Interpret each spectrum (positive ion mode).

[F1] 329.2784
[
mz 84.080; rel 100; assignment C5H10N+
mz 266.246; rel 44; assignment C17H32NO+
mz 329.276; rel 34; assignment C18H37N2O3+ precursor
mz 147.112; rel 21; assignment C6H15N2O2+
mz 269.152; rel 20
mz 130.085; rel 17; assignment C6H12NO2+
mz 269.115; rel 16
mz 283.166; rel 14
mz 311.161; rel 12
mz 240.231; rel 10; assignment C15H30NO+
mz 297.146; rel 9
mz 241.121; rel 9
mz 255.137; rel 9
mz 255.100; rel 8
mz 297.115; rel 7
mz 311.125; rel 7
mz 129.102; rel 6; assignment C6H13N2O+
mz 251.142; rel 6
mz 237.127; rel 6
mz 209.132; rel 6
mz 227.105; rel 6
mz 223.147; rel 5
]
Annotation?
[M+H]+ of C18H36N2O3; a weak lead is Lys-C12:0, CCCCCCCCCCCC(=O)NC(CCCCN)C(=O)O or something close to it. Observed at 7.4 min.

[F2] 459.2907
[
mz 459.288; rel 100; assignment C22H44NaO8+ precursor
mz 89.059; rel 4; assignment C4H9O2+
mz 254.246; rel 2
mz 133.085; rel 2; assignment C6H13O3+
mz 326.264; rel 1
mz 367.184; rel 1
mz 121.100; rel 1; assignment C9H13+
mz 231.135; rel 1
mz 441.217; rel 1
mz 427.205; rel 1
mz 135.079; rel 1; assignment C9H11O+
mz 95.084; rel 1; assignment C7H11+
mz 229.120; rel 1; assignment C15H17O2+
mz 399.210; rel 1
mz 135.115; rel 1; assignment C10H15+
mz 81.069; rel 1; assignment C6H9+
mz 205.120; rel 1; assignment C13H17O2+
mz 161.094; rel 1; assignment C11H13O+
mz 149.094; rel 1; assignment C10H13O+
mz 107.084; rel 1; assignment C8H11+
mz 133.099; rel 1; assignment C10H13+
mz 199.109; rel 1; assignment C14H15O+
]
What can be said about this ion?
Ion C22H44NaO8+, likely [M+Na]+ of C22H44O8; structure open. A better scan would help confirm this. Observed at 9.1 min.
Possible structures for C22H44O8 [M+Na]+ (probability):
- CCCCCCCCCCOCCOCCOCCOCCOCCOCC(=O)O (22%)
- something else (78%)

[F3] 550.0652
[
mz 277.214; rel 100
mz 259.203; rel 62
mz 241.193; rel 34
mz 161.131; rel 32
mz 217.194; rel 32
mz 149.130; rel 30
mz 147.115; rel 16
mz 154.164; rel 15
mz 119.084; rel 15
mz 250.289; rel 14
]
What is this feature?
Small ions: 161.131 C12H17+, 147.115 C11H15+, 119.084 C9H11+. Formula: undetermined. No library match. Observed at 8.9 min.

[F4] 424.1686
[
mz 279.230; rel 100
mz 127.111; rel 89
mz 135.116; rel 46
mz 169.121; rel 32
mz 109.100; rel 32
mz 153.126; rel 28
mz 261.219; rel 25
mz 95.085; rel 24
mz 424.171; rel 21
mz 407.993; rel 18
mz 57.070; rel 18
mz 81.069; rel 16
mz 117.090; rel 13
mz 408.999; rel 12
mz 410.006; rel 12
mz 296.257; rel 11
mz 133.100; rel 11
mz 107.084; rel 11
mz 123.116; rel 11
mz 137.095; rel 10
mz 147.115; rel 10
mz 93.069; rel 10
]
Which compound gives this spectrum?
Small ions: 169.121 C10H17O2+, 153.126 C10H17O+, 137.095 C9H13O+, 135.116 C10H15+, 127.111 C8H15O+, 123.116 C9H15+, 109.100 C8H13+, 107.084 C8H11+, 95.085 C7H11+, 93.069 C7H9+, 81.069 C6H9+, 57.070 C4H9+. Ranked ion formulas (unconfirmed): C21H31NO4PS+ (74% of fragment height). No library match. Observed at 9.0 min.

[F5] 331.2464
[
mz 75.043; rel 100; assignment C3H7O2+
mz 95.085; rel 85; assignment C7H11+
mz 109.100; rel 72; assignment C8H13+
mz 183.173; rel 63; assignment C12H23O+
mz 131.069; rel 47; assignment C6H11O3+
mz 271.167; rel 47
mz 85.100; rel 45; assignment C6H13+
mz 71.085; rel 36; assignment C5H11+
mz 299.163; rel 30
mz 313.178; rel 28
mz 57.034; rel 28; assignment C3H5O+
mz 123.116; rel 25; assignment C9H15+
mz 271.130; rel 24
mz 81.069; rel 23; assignment C6H9+
mz 285.183; rel 23
mz 257.150; rel 22
mz 83.085; rel 21; assignment C6H11+
mz 57.070; rel 20; assignment C4H9+
mz 313.215; rel 18
mz 165.162; rel 15; assignment C12H21+
mz 97.100; rel 15; assignment C7H13+
mz 257.209; rel 14; assignment C15H29O3+
]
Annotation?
Ion formula probably C18H35O5+. Observed at 9.0 min.

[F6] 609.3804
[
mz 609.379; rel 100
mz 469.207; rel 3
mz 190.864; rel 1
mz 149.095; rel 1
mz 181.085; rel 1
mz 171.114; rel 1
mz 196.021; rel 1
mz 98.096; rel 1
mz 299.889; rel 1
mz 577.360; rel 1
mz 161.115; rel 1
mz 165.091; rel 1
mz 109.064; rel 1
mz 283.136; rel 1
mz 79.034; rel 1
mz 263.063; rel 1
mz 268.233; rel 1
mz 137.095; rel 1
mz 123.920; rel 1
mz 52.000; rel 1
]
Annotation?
Ion formula C28H58NaO12+; adduct and structure open. Another ion of the same compound would help confirm this. Observed at 7.6 min.

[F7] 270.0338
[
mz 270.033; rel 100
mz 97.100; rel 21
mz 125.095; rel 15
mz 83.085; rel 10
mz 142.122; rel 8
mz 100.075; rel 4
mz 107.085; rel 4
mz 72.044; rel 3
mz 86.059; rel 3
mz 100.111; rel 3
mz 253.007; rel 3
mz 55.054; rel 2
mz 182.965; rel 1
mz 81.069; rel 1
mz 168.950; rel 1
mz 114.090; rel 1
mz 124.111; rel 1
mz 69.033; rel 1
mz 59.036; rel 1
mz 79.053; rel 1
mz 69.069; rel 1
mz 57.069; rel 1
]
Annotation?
Neutral losses: NH3 to 253.007. Ranked ion formulas (unconfirmed): C12H13ClNO2S+ (84% of fragment height). If right, neutral C12H12ClNO2S, [M+H]+. Assuming C12H13ClNO2S+: peaks explained: 253.007 C12H10ClO2S+, 182.965 C8H4ClOS+, 107.085 C8H11+, 100.075 C5H10NO+, 86.059 C4H8NO+, 83.085 C6H11+, 81.069 C6H9+, 72.044 C3H6NO+, 69.033 C4H5O+, 55.054 C4H7+. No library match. Observed at 6.7 min.

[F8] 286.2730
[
mz 212.236; rel 100; assignment C14H30N+
mz 286.272; rel 87; assignment C17H36NO2+ precursor
mz 213.239; rel 8
]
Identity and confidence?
Ion C17H36NO2+, likely [M+H]+ of C17H35NO2; structure open. Observed at 8.3 min.

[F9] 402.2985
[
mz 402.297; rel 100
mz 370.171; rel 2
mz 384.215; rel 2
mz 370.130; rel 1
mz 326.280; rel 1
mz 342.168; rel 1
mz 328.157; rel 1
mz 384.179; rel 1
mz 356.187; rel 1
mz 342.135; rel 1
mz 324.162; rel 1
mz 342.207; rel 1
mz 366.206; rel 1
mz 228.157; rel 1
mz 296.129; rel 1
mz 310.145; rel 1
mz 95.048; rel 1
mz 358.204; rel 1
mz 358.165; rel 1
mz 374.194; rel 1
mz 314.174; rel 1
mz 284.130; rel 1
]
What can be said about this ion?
Ion formula probably C25H40NO3+. Observed at 7.6 min.

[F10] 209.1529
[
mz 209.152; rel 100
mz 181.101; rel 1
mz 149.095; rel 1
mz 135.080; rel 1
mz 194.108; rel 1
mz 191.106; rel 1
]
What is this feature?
Ion formula probably C13H21O2+. Observed at 8.0 min.

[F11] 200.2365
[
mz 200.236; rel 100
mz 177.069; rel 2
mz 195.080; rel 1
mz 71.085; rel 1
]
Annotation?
Ion formula probably C13H30N+. Observed at 7.7 min.

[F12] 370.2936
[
mz 370.294; rel 100; assignment C21H40NO4+ precursor
mz 352.190; rel 16
mz 140.142; rel 14; assignment C9H18N+
mz 123.116; rel 14; assignment C9H15+
mz 58.065; rel 11; assignment C3H8N+
mz 334.178; rel 7
mz 231.158; rel 4; assignment C12H23O4+
mz 359.997; rel 3
mz 84.080; rel 2; assignment C5H10N+
mz 324.196; rel 2
mz 338.145; rel 2
mz 310.152; rel 1
mz 324.163; rel 1
mz 296.133; rel 1
mz 120.044; rel 1; assignment C7H6NO+
mz 81.070; rel 1; assignment C6H9+
mz 322.179; rel 1
mz 296.169; rel 1
mz 352.157; rel 1
mz 352.118; rel 1
mz 268.138; rel 1
mz 310.112; rel 1
]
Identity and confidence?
Ion formula probably C21H40NO4+. Observed at 7.1 min.

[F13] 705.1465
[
mz 427.081; rel 100; assignment C16H20NaO12+
mz 431.076; rel 89; assignment C15H20NaO13+
mz 557.107; rel 81; assignment C21H26NaO16+
mz 705.143; rel 78; assignment C26H34NaO21+ precursor
mz 301.051; rel 59; assignment C10H14NaO9+
mz 297.056; rel 31; assignment C11H14NaO8+
mz 561.101; rel 29; assignment C20H26NaO17+
mz 283.041; rel 18; assignment C10H12NaO8+
mz 558.110; rel 14
mz 413.067; rel 11; assignment C15H18NaO12+
mz 428.085; rel 11
mz 432.081; rel 10
mz 443.070; rel 5
mz 562.100; rel 4
mz 371.055; rel 3
mz 171.024; rel 3
mz 153.014; rel 3
mz 575.109; rel 3
mz 298.058; rel 3
mz 302.054; rel 3
mz 313.051; rel 2
]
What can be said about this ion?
Ion formula probably C26H34NaO21+. Observed at 6.7 min.

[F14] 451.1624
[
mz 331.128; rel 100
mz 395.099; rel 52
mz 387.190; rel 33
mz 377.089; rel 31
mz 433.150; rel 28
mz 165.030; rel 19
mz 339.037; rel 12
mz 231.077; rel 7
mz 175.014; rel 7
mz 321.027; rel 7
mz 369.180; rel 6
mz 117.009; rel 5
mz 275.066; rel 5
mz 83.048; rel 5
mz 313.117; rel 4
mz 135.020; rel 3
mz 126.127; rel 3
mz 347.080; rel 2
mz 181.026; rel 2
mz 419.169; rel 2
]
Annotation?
Neutral losses: H2O to 433.150, C4H8 to 395.099. Ranked ion formulas (unconfirmed): C25H29ClNaO4+ (89% of fragment height). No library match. Observed at 7.6 min.

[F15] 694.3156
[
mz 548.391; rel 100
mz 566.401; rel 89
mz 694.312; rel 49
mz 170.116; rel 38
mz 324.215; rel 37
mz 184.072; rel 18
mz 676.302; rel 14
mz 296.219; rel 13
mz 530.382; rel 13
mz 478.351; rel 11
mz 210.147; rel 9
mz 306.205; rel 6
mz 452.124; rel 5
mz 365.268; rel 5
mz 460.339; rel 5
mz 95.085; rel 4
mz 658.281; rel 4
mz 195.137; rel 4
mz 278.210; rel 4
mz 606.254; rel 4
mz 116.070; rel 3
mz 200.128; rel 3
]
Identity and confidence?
Neutral losses: H2O to 676.302. Small ions: 170.116 C9H16NO2+. Formula: undetermined. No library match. Observed at 8.9 min.

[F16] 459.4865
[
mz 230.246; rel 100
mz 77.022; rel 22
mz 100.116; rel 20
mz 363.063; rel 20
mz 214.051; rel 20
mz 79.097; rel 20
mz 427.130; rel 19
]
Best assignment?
Ion formula probably C28H63N2O2+. A better scan would help confirm this. Observed at 8.0 min.

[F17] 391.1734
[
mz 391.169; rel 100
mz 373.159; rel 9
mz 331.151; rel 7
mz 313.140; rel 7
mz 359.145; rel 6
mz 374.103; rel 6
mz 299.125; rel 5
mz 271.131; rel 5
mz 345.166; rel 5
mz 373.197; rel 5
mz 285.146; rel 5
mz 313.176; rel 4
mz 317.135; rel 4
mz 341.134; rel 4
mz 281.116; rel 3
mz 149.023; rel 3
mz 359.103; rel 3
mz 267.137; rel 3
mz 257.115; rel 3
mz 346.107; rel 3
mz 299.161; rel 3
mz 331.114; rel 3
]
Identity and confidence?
Neutral losses: CH2O2 to 345.166, C2H4O2 to 331.151. Formula: undetermined. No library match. Observed at 6.8 min.

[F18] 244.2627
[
mz 244.262; rel 100; assignment C15H34NO+ precursor
mz 62.059; rel 2; assignment C2H8NO+
mz 225.032; rel 1
mz 85.100; rel 1; assignment C6H13+
mz 229.100; rel 1
mz 71.085; rel 1; assignment C5H11+
mz 239.049; rel 1
mz 226.252; rel 1; assignment C15H32N+
mz 220.030; rel 1
]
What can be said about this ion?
Ion C15H34NO+, likely [M+H]+ of C15H33NO; structure open. Observed at 7.8 min.

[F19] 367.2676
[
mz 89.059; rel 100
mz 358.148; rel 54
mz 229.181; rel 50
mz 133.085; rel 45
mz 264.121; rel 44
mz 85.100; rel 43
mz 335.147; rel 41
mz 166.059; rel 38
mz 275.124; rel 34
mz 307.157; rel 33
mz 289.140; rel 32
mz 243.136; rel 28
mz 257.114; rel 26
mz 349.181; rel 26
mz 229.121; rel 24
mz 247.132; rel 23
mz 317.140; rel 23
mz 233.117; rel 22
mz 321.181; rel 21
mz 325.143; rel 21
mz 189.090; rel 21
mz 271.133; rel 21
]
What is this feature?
Ion formula C18H39O7+; adduct and structure open. A better scan would help confirm this. Observed at 7.2 min.

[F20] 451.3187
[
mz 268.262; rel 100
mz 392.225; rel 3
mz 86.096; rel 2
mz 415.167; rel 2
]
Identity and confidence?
Ion formula probably C30H43O3+. Another ion of the same compound would help confirm this. Some main peaks are unassigned, so the spectrum may be mixed. Observed at 8.5 min.

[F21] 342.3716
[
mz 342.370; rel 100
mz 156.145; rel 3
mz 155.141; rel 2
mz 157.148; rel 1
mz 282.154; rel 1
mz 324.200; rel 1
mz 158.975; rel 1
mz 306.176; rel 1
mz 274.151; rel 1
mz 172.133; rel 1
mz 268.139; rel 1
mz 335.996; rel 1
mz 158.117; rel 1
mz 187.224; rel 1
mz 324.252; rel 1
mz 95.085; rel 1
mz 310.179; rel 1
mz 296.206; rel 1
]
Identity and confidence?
Small ions: 95.085 C7H11+. Formula: undetermined. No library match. Observed at 8.9 min.

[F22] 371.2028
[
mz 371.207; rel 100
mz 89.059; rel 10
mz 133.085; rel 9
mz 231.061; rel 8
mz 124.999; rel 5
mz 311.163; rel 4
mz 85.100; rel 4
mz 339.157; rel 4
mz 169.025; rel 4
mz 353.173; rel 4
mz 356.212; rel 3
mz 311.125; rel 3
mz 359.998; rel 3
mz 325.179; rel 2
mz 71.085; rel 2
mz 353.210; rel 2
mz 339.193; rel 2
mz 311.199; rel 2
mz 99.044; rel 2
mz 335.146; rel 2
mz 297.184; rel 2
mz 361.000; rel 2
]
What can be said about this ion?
Small ions: 133.085 C6H13O3+, 99.044 C5H7O2+, 89.059 C4H9O2+, 85.100 C6H13+, 71.085 C5H11+. Possible markers: 133.085 (polyethylene glycol unit), 89.059 (polyethylene glycol unit). Formula: undetermined. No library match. Observed at 8.4 min.

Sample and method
Source given for the study: environmental samples
Instrument: LTQ Orbitrap Elite
Study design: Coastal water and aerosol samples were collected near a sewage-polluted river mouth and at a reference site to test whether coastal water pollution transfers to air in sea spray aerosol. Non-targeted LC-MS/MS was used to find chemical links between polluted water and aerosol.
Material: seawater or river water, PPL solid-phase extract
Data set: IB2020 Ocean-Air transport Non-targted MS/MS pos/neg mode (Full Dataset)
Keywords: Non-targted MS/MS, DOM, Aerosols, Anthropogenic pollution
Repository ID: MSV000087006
